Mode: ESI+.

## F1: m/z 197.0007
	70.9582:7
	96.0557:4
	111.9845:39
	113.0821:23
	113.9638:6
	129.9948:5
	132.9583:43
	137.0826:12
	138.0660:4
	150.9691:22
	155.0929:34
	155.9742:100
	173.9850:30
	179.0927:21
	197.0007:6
Likely inorganic or metal-containing ion. (p = 0.80). RT 740 s.

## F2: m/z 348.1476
	81.0701:12 (C6H9+)
	85.0284:4 (C4H5O2+)
	93.0700:8 (C7H9+)
	95.0854:8 (C7H11+)
	107.0856:10 (C8H11+)
	109.1012:7 (C8H13+)
	119.0855:8 (C9H11+)
	133.1015:4 (C10H13+)
	135.1168:7 (C10H15+)
	145.1013:12 (C11H13+)
	147.1168:5 (C11H15+)
	149.1326:8 (C11H17+)
	153.0910:5 (C9H13O2+)
	157.1013:30 (C12H13+)
	159.1169:100 (C12H15+)
	177.1275:9 (C12H17O+)
	177.1635:7 (C13H21+)
	187.1481:25 (C14H19+)
	195.1377:12 (C12H19O2+)
	205.1589:27 (C14H21O+)
	213.1489:15 (C12H21O3+)
	215.1429:7
	233.1538:37
	277.2172:5
C15H26NO6S+; most likely C15H22O6S as [M+NH4]+. No structure assigned. (p = 0.85). RT 637 s.

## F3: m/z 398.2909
	56.0500:8 (C3H6N+)
	74.0603:33 (C3H8NO+)
	81.0701:5 (C6H9+)
	102.0550:35 (C4H8NO2+)
	120.0655:100 (C4H10NO3+)
	261.2216:5 (C18H29O+)
C22H40NO5+; most likely C22H39NO5 as [M+H]+. No structure assigned. Likely class: Carboxylic acids and derivatives. (p = 0.79). RT 650 s.

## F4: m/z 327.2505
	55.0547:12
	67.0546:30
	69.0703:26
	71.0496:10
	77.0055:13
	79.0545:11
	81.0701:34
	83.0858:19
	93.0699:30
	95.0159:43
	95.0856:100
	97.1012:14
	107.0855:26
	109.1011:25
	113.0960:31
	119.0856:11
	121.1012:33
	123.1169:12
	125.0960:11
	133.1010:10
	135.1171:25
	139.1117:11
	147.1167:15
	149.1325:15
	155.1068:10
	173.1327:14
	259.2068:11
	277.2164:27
By mass alone: 125.0960 C8H13O+, 123.1169 C9H15+, 121.1012 C9H13+, 119.0856 C9H11+, 113.0960 C7H13O+, 109.1011 C8H13+, 107.0855 C8H11+, 97.1012 C7H13+, 95.0856 C7H11+, 93.0699 C7H9+, 83.0858 C6H11+, 81.0701 C6H9+, 79.0545 C6H7+, 71.0496 C4H7O+, 69.0703 C5H9+, 67.0546 C5H7+, 55.0547 C4H7+. RT 686 s.

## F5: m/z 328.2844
	67.0546:58 (C5H7+)
	69.0700:10 (C5H9+)
	77.0055:8
	81.0700:90 (C6H9+)
	83.0858:10 (C6H11+)
	93.0701:6 (C7H9+)
	95.0159:24
	95.0855:100 (C7H11+)
	109.1013:81 (C8H13+)
	119.0852:6 (C9H11+)
	121.1011:12 (C9H13+)
	123.1170:47 (C9H15+)
	131.0854:8 (C10H11+)
	133.1015:10 (C10H13+)
	135.1166:12 (C10H15+)
	137.1324:9 (C10H17+)
	147.1168:7 (C11H15+)
	159.1167:7 (C12H15+)
	165.1286:10
	173.1325:15 (C13H17+)
	179.1433:7 (C12H19O+)
	218.0631:5
	232.1796:5
	243.2100:11 (C18H27+ (loss of CH11NO3))
	261.2219:18 (C18H29O+ (loss of CH9NO2))
	293.2478:46 (C19H33O2+ (loss of H2O + NH3))
C19H38NO3+; most likely C19H34O3 as [M+NH4]+. No structure assigned. (p = 0.84). RT 720 s.

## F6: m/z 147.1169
	64.9276:7
	67.0546:3 (C5H7+ (loss of C6H8))
	69.0703:3 (C5H9+ (loss of C6H6))
	79.0544:5 (C6H7+ (loss of C5H8))
	81.0701:4 (C6H9+ (loss of C5H6))
	84.0446:13
	91.0544:26 (C7H7+ (loss of C4H8))
	105.0699:60 (C8H9+ (loss of C3H6))
	105.9540:11
	119.0856:61 (C9H11+ (loss of C2H4))
	123.9644:51
	130.0500:15
	147.1169:100 (C11H15+ (precursor))
Tentative composition C11H15+. (p = 0.89). RT 702 s.

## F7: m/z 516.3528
	125.0233:26 (C6H5O3+)
	149.0597:40 (C9H9O2+)
	151.0392:5 (C8H7O3+)
	177.0550:4 (C10H9O3+)
	179.0339:34 (C9H7O4+)
	193.0499:5 (C10H9O4+)
	195.0652:9 (C10H11O4+)
	211.0602:6 (C10H11O5+)
	221.0446:100 (C11H9O5+)
	239.0553:37 (C11H11O6+)
	251.1283:8 (C14H19O4+)
	277.1066:5 (C15H17O5+)
	295.1172:20
	351.1804:44
	369.1906:5
	425.2531:13
C27H50NO8+; most likely C27H46O8 as [M+NH4]+. No structure assigned. (p = 0.83). RT 749 s.

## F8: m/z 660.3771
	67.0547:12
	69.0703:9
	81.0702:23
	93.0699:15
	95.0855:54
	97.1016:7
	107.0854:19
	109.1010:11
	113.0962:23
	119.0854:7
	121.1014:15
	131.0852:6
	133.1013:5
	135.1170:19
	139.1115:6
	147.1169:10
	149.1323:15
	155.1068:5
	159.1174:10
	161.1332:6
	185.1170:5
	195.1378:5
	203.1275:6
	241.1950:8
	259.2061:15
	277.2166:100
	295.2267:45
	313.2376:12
By mass alone: 159.1174 C12H15+, 155.1068 C9H15O2+, 149.1323 C11H17+, 147.1169 C11H15+, 139.1115 C9H15O+, 135.1170 C10H15+, 133.1013 C10H13+, 131.0852 C10H11+, 121.1014 C9H13+, 119.0854 C9H11+, 113.0962 C7H13O+, 109.1010 C8H13+, 107.0854 C8H11+, 97.1016 C7H13+, 95.0855 C7H11+, 93.0699 C7H9+, 81.0702 C6H9+, 69.0703 C5H9+, 67.0547 C5H7+. Candidate ion formulas, none certain: C36H54NO10+, score 0.14. RT 636 s.

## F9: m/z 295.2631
	55.0548:30 (C4H7+)
	57.0704:33 (C4H9+)
	67.0546:31 (C5H7+)
	69.0702:81 (C5H9+)
	71.0858:22 (C5H11+)
	81.0700:71 (C6H9+)
	83.0856:82 (C6H11+)
	93.0700:27 (C7H9+)
	95.0856:68 (C7H11+)
	97.1012:77 (C7H13+)
	105.0698:25 (C8H9+)
	107.0855:27 (C8H11+)
	109.1012:64 (C8H13+)
	111.1167:28 (C8H15+)
	119.0855:24 (C9H11+)
	121.1012:40 (C9H13+)
	123.1164:31 (C9H15+)
	133.1013:34 (C10H13+)
	135.1167:26 (C10H15+)
	147.1170:37 (C11H15+)
	149.1329:28 (C11H17+)
	153.1277:19 (C10H17O+)
	161.1327:32 (C12H17+)
	163.1483:21 (C12H19+)
	175.1478:30
	245.2263:97 (C18H29+ (loss of CH6O2))
	263.2369:100 (C18H31O+ (loss of CH4O))
	295.2623:19 (C19H35O2+ (precursor))
Tentatively the lipid FA 18:1;O methyl ester (C19H36O3, [M+H-H2O]+). (p = 0.66). RT 733 s.

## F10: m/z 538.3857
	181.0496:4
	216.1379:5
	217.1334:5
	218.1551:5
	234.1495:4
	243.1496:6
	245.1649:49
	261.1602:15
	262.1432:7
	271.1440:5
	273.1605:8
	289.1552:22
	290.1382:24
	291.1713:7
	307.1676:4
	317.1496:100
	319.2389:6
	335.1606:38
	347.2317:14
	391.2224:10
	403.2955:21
Candidate ion formulas, none certain: C29H52N3O6+, score 0.12. RT 726 s.

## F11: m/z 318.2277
	55.0546:18 (C4H7+)
	57.0703:26 (C4H9+)
	69.0702:36 (C5H9+)
	70.0734:18
	81.0700:28 (C6H9+)
	83.0857:36 (C6H11+)
	84.0891:25
	86.0965:13 (C5H12N+)
	95.0857:30 (C7H11+)
	97.0649:29 (C6H9O+)
	97.1013:48 (C7H13+)
	98.1046:17
	101.0596:17 (C5H9O2+)
	109.1011:33 (C8H13+)
	110.1042:15
	111.1170:13 (C8H15+)
	112.1202:14
	115.0390:68 (C5H7O3+)
	115.0756:13 (C6H11O2+)
	121.1011:13 (C9H13+)
	134.1044:17
	137.0960:16 (C9H13O+)
	141.0913:16 (C8H13O2+)
	171.1014:100 (C9H15O3+)
	246.2296:30
	264.2411:33
	273.1700:24 (C14H25O5+ (loss of C2H7N))
	318.2296:14 (C16H32NO5+ (precursor))
Tentative composition C16H32NO5+. (p = 0.53). RT 674 s.

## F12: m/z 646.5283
	69.0704:8 (C5H9+)
	81.0701:18 (C6H9+)
	95.0857:18 (C7H11+)
	97.1014:6 (C7H13+)
	107.0858:10 (C8H11+)
	109.1011:8 (C8H13+)
	121.1013:7 (C9H13+)
	123.1168:11 (C9H15+)
	125.0959:6 (C8H13O+)
	135.1167:9 (C10H15+)
	137.1329:9 (C10H17+)
	165.1276:8 (C11H17O+)
	171.1018:6 (C9H15O3+)
	185.1175:6 (C10H17O3+)
	189.1115:10 (C9H17O4+)
	243.2103:8 (C18H27+)
	261.2216:12 (C18H29O+)
	279.2322:100 (C18H31O2+)
	297.2429:46 (C18H33O3+)
	315.2527:14 (C18H35O4+)
C36H72NO8+; most likely C18H34O4 as [2M+NH4]+. No structure assigned. Another ion of the same compound would help confirm this. (p = 0.84). RT 662 s.

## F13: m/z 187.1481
	55.0547:4 (C4H7+)
	67.0546:32 (C5H7+)
	69.0704:3 (C5H9+)
	71.0493:9
	79.0546:2 (C6H7+)
	81.0701:59 (C6H9+)
	83.0857:5 (C6H11+)
	85.0648:12
	91.0544:5 (C7H7+ (loss of C7H12))
	93.0697:4 (C7H9+ (loss of C7H10))
	95.0856:7 (C7H11+ (loss of C7H8))
	105.0701:10 (C8H9+ (loss of C6H10))
	107.0854:6 (C8H11+ (loss of C6H8))
	109.1013:9 (C8H13+ (loss of C6H6))
	117.0699:6 (C9H9+ (loss of C5H10))
	119.0856:7 (C9H11+ (loss of C5H8))
	123.1169:13 (C9H15+ (loss of C5H4))
	131.0856:24 (C10H11+ (loss of C4H8))
	133.1012:15 (C10H13+ (loss of C4H6))
	145.1011:46 (C11H13+ (loss of C3H6))
	146.0193:37
	151.1120:5
	158.1092:5
	159.1172:23 (C12H15+ (loss of C2H4))
	164.0300:42
	169.1210:3
	187.1481:100 (C14H19+ (precursor))
Tentative composition C14H19+. (p = 0.87). RT 635 s.

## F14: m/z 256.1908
	67.0546:7 (C5H7+)
	69.0339:6 (C4H5O+)
	69.0703:8 (C5H9+)
	81.0701:24 (C6H9+)
	93.0699:9 (C7H9+)
	95.0856:27 (C7H11+)
	97.1012:6 (C7H13+)
	105.0697:9 (C8H9+)
	107.0857:8 (C8H11+)
	109.1012:5 (C8H13+)
	111.0441:34 (C6H7O2+)
	119.0855:13 (C9H11+)
	121.1014:9 (C9H13+)
	129.0546:68 (C6H9O3+)
	132.9582:36
	133.1012:8 (C10H13+)
	135.1166:6 (C10H15+)
	137.0962:5 (C9H13O+)
	147.1170:5 (C11H15+)
	150.9688:22
	161.1325:52 (C12H17+ (loss of C2H9NO3))
	173.9607:11
	179.1434:12 (C12H19O+ (loss of C2H7NO2))
	191.9716:100
	203.1428:9 (C14H19O+ (loss of 2 H2O + NH3))
	209.9821:8
	214.9874:15
	221.1543:12 (C14H21O2+ (loss of H2O + NH3))
Tentative composition C14H26NO3+. (p = 0.55). RT 652 s.

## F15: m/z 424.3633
	89.0598:100
	133.0859:69
	151.0971:5 (C6H15O4+)
	177.1123:9
	239.1489:86 (C10H23O6+)
Likely Laureth-5, CCCCCCCCCCCCOCCOCCOCCOCCOCCO or a close isomer (C22H46O6, [M+NH4]+). Likely class: Organooxygen compounds. (p = 0.77). RT 719 s.
Structure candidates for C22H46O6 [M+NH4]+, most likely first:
- 0.49 Laureth-5, CCCCCCCCCCCCOCCOCCOCCOCCOCCO
- 0.17 CCCCCCCCCCC(C)OCCOCCOCCOCCOCCO
- 0.09 CCCCCCCCCC(CC)OCCOCCOCCOCCOCCO
- 0.04 CCCCCCCC(CCCC)OCCOCCOCCOCCOCCO
- 0.21 something else

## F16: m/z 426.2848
	67.0546:5 (C5H7+)
	81.0701:8 (C6H9+)
	84.0446:31 (C4H6NO+)
	93.0699:4 (C7H9+)
	95.0856:7 (C7H11+)
	102.0550:25 (C4H8NO2+)
	109.1012:4 (C8H13+)
	121.1012:5 (C9H13+)
	130.0499:69 (C5H8NO3+)
	135.1167:5 (C10H15+)
	148.0605:100 (C5H10NO4+)
	261.2217:11 (C18H29O+)
C23H40NO6+; most likely C23H39NO6 as [M+H]+. No structure assigned. Likely class: Carboxylic acids and derivatives. (p = 0.85). RT 645 s.

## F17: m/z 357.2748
	109.1012:8 (C8H13+)
	121.1012:5 (C9H13+)
	136.1121:34 (C9H14N+)
	137.0960:8 (C9H13O+)
	150.0915:14 (C9H12NO+)
	155.1067:15 (C9H15O2+)
	164.1071:21 (C10H14NO+)
	168.1019:9 (C9H14NO2+)
	182.1176:39 (C10H16NO2+)
	192.1019:7 (C11H14NO2+)
	200.1284:7 (C10H18NO3+)
	210.1126:100
	228.1233:53 (C11H18NO4+)
	266.1750:21
C19H37N2O4+; most likely C19H33NO4 as [M+NH4]+. No structure assigned. (p = 0.98). RT 713 s.

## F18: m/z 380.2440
	107.0493:7 (C7H7O+)
	131.0862:4 (C10H11+)
	136.0761:19 (C8H10NO+)
	149.0961:40 (C10H13O+)
	151.1119:18 (C10H15O+)
	154.0863:9 (C8H12NO2+)
	167.1072:5 (C10H15O2+)
	176.1071:45 (C11H14NO+)
	178.1226:66 (C11H16NO+)
	194.1175:5 (C11H16NO2+)
	204.1027:17 (C12H14NO2+)
	222.1128:31 (C12H16NO3+)
	224.1289:6 (C12H18NO3+)
	240.1236:7 (C12H18NO4+)
	250.1075:100 (C13H16NO4+)
	268.1180:34 (C13H18NO5+)
C21H34NO5+; most likely C21H33NO5 as [M+H]+. No structure assigned. (p = 0.87). RT 729 s.

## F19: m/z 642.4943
	67.0546:10 (C5H7+)
	69.0702:6 (C5H9+)
	79.0543:6 (C6H7+)
	81.0700:14 (C6H9+)
	93.0698:11 (C7H9+)
	95.0856:43 (C7H11+)
	97.1012:6 (C7H13+)
	107.0855:12 (C8H11+)
	109.1011:13 (C8H13+)
	113.0961:24 (C7H13O+)
	119.0856:5 (C9H11+)
	121.1012:20 (C9H13+)
	125.0962:6 (C8H13O+)
	133.1017:8 (C10H13+)
	135.1167:17 (C10H15+)
	139.1113:8 (C9H15O+)
	147.1172:6 (C11H15+)
	149.1328:10 (C11H17+)
	159.1172:5 (C12H15+)
	173.1170:5 (C9H17O3+)
	173.1328:5 (C13H17+)
	185.1175:7 (C10H17O3+)
	203.1276:8 (C10H19O4+)
	241.1951:6 (C18H25+)
	259.2062:12 (C18H27O+)
	277.2163:100 (C18H29O2+)
	295.2268:35 (C18H31O3+)
	313.2354:8
Tentative composition C36H68NO8+. Another ion of the same compound would help confirm this. (p = 0.69). RT 638 s.

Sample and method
Source given for the study: 818|Bacteroides thetaiotaomicron
MS platform: Q Exactive
Run details: extract: C18 SPE, methanol-water (1:1); method: C18 reverse phase, positive mode, Q Exactive; treatment: Lettuce extract; time: 0 h; medium: PSB
Study: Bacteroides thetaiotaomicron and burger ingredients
